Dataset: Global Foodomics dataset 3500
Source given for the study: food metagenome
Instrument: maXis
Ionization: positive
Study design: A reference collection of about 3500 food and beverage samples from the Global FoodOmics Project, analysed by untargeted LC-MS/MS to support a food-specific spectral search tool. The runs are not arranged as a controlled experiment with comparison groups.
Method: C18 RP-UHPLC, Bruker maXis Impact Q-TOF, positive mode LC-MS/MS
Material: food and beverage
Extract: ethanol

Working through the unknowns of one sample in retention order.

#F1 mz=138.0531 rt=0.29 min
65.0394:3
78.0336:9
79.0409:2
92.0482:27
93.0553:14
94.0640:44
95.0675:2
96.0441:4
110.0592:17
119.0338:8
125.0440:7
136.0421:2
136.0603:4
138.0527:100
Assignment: Neutral losses: CO to 110.0592, CO2 to 94.0640, CH2O2 to 92.0482. By mass alone: 93.0553 C3H9O3+, 78.0336 C5H4N+.

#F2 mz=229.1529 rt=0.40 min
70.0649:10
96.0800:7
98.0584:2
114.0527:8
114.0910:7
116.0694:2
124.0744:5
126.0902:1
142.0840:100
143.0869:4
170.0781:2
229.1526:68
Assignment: By mass alone: 96.0800 C6H10N+, 70.0649 C4H8N+.

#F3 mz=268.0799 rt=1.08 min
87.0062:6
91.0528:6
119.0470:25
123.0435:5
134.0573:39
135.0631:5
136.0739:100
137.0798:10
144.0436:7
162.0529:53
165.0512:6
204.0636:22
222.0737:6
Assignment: The ion is C12H14NO6+.

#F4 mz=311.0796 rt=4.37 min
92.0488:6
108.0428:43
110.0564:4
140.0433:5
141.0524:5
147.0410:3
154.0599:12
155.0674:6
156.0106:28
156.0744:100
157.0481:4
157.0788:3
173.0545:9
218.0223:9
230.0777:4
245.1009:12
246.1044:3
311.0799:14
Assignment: The ion is C12H15N4O4S+. This scan alone may not settle the call.

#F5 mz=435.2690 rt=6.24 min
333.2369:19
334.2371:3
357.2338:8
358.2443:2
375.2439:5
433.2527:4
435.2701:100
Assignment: Best ion formula, uncertain: C23H40NaO6+. This scan alone may not settle the call.

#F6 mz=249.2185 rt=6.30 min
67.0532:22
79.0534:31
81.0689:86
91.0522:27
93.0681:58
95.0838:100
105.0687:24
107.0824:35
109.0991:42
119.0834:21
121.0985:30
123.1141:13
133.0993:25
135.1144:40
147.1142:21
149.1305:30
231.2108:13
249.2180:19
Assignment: By mass alone: 79.0534 C6H7+. Ranked ion formulas (unconfirmed): C15H30NaO+ 0.10.

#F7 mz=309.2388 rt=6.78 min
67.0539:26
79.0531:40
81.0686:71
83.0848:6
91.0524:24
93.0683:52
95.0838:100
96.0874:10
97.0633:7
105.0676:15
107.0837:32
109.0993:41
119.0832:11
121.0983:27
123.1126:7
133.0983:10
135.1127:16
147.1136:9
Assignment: By mass alone: 135.1127 C5H15N2O2+, 83.0848 C6H11+, 67.0539 C5H7+.

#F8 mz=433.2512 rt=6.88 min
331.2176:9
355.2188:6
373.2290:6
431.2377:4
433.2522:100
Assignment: Tentatively CC(=O)OC1CCC2(C)C(CCC3C2CCC2(C)C(c4csc(N)n4)CCC32O)C1 (C24H36N2O3S, [M+H]+).
Peak formulas, by exact mass: 433.2522 C24H37N2O3S+ (precursor) | 373.2290 C22H33N2OS+ | 355.2188 C22H31N2S+ | 331.2176 C23H27N2+
Candidates for C24H36N2O3S [M+H]+, with the chance of each: 0.55 CC(=O)OC1CCC2(C)C(CCC3C2CCC2(C)C(c4csc(N)n4)CCC32O)C1 | 0.45 not listed

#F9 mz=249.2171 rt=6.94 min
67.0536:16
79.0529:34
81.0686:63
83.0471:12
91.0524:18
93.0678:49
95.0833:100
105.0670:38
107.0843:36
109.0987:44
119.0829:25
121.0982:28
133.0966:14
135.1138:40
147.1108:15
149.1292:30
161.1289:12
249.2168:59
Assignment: By mass alone: 133.0966 C5H13N2O2+.

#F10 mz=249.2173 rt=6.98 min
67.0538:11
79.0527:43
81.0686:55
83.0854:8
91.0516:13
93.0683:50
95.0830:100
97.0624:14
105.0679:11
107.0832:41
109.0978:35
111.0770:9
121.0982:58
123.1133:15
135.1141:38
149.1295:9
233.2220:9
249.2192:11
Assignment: By mass alone: 83.0854 C6H11+.

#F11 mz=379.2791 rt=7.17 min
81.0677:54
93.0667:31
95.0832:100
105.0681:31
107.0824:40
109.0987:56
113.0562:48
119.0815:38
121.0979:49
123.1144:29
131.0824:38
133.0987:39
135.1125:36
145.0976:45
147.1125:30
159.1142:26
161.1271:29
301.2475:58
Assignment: By mass alone: 147.1125 C6H15N2O2+, 135.1125 C5H15N2O2+, 119.0815 C4H11N2O2+.

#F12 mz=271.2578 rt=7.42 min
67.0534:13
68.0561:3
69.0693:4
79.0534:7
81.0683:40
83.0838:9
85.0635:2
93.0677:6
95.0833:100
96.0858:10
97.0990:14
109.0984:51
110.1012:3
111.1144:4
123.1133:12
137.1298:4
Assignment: By mass alone: 67.0534 C5H7+.

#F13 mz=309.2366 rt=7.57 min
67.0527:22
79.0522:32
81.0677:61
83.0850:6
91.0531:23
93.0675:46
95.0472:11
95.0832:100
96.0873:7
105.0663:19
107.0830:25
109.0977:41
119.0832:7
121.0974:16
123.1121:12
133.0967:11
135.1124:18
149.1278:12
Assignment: By mass alone: 149.1278 C6H17N2O2+, 135.1124 C5H15N2O2+, 133.0967 C5H13N2O2+, 83.0850 C6H11+.

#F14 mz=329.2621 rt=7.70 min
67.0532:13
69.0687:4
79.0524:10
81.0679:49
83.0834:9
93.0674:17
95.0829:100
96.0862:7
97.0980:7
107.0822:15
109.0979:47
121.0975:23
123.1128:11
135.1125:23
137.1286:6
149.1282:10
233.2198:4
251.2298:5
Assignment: Unknown.

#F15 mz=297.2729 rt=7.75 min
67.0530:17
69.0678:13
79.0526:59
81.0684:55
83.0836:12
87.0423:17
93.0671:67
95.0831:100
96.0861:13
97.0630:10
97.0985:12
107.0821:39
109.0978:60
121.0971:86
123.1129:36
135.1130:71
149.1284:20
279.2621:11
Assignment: Neutral losses: H2O to 279.2621.

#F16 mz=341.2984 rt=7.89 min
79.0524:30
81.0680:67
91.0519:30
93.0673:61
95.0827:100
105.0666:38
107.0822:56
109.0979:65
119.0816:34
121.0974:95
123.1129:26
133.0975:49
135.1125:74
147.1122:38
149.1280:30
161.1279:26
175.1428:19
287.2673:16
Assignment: Neutral losses: 3 H2O to 287.2673. By mass alone: 135.1125 C5H15N2O2+, 119.0816 C4H11N2O2+.

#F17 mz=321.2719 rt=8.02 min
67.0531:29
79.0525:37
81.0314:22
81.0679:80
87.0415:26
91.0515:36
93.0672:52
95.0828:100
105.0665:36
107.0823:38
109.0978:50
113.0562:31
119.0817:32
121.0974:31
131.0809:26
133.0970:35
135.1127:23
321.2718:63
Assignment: Not annotated.

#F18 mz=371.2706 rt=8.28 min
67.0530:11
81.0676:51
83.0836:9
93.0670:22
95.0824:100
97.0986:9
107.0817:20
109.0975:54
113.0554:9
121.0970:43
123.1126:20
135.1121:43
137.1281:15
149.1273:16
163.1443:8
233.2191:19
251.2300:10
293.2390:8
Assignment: By mass alone: 135.1121 C5H15N2O2+, 121.0970 C4H13N2O2+.

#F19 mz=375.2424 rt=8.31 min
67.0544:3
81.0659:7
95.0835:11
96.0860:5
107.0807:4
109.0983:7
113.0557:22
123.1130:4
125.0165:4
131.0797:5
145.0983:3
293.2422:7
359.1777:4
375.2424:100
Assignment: By mass alone: 107.0807 C3H11N2O2+, 67.0544 C5H7+.

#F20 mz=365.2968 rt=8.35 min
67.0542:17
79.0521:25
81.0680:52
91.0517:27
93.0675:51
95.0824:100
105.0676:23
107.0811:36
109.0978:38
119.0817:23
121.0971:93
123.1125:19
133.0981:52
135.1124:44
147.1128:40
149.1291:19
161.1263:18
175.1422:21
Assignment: By mass alone: 147.1128 C6H15N2O2+, 135.1124 C5H15N2O2+, 121.0971 C4H13N2O2+, 107.0811 C3H11N2O2+, 67.0542 C5H7+.

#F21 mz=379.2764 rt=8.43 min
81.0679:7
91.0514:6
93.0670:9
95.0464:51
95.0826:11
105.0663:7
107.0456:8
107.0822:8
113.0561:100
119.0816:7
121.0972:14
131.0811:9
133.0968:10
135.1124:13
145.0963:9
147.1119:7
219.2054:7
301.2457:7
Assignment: By mass alone: 147.1119 C6H15N2O2+, 145.0963 C6H13N2O2+, 135.1124 C5H15N2O2+, 133.0968 C5H13N2O2+, 131.0811 C5H11N2O2+, 121.0972 C4H13N2O2+.

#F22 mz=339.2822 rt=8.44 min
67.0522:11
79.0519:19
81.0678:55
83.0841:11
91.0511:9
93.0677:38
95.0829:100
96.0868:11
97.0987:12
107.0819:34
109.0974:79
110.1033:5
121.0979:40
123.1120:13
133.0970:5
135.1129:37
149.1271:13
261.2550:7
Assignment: By mass alone: 135.1129 C5H15N2O2+, 133.0970 C5H13N2O2+.

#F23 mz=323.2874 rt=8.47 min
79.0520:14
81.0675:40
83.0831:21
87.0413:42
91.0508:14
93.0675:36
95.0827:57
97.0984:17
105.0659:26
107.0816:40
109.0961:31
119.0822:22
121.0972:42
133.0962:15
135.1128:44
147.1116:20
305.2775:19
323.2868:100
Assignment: Neutral losses: H2O to 305.2775. By mass alone: 121.0972 C4H13N2O2+, 107.0816 C3H11N2O2+, 105.0659 C3H9N2O2+.

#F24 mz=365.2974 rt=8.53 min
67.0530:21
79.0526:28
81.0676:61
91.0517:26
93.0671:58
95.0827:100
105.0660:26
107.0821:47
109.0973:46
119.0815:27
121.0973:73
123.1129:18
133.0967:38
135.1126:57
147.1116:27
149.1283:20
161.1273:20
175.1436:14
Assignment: By mass alone: 149.1283 C6H17N2O2+, 135.1126 C5H15N2O2+, 133.0967 C5H13N2O2+, 119.0815 C4H11N2O2+.

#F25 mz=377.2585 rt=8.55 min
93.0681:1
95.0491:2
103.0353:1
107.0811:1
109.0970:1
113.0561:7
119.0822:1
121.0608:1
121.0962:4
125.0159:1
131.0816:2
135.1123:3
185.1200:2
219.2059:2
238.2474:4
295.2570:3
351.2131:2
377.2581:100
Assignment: By mass alone: 135.1123 C5H15N2O2+, 121.0962 C4H13N2O2+, 107.0811 C3H11N2O2+.
